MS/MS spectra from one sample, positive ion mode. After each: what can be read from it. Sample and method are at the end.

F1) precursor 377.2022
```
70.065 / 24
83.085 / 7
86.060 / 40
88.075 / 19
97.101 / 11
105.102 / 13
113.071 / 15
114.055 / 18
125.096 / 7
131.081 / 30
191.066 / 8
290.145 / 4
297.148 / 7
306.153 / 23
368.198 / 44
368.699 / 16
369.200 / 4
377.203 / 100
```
By mass alone: 114.055 C5H8NO2+, 113.071 C5H9N2O+, 105.102 C4H13N2O+, 97.101 C7H13+, 88.075 C4H10NO+, 86.060 C4H8NO+, 83.085 C6H11+, 70.065 C4H8N+. Observed at 2.7 min.

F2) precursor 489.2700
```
70.065 / 100 C4H8N+
86.060 / 11 C4H8NO+
86.096 / 13 C5H12N+
116.071 / 21 C5H10NO2+
120.081 / 34
136.075 / 27 C8H10NO+
147.077 / 11 C5H11N2O3+
183.149 / 18
211.144 / 16
217.134 / 26 C13H17N2O+
233.128 / 26 C13H17N2O2+
244.129 / 36 C10H18N3O4+
244.166 / 29 C11H22N3O3+
245.128 / 28 C14H17N2O2+
279.133 / 16 C14H19N2O4+
374.207 / 13 C20H28N3O4+
377.202 / 56
489.270 / 80 C25H37N4O6+ (precursor)
```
Tentative composition C25H37N4O6+. This spectrum alone may not be enough to confirm it. (p = 0.52). Observed at 2.7 min.

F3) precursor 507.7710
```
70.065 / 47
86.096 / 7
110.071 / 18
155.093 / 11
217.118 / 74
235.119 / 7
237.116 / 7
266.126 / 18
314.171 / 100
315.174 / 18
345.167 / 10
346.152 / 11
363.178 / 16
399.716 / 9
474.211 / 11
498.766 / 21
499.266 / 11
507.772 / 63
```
By mass alone: 86.096 C5H12N+, 70.065 C4H8N+. Observed at 2.7 min.

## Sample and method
Species: Burkholderia
Acquired on: impact
Sample: extract: solid-phase extraction; time: 48 h; medium: LB; strain: Burkholderia multivorans ATCC 17616
Study: Burkholderia trimethoprim LB
MassIVE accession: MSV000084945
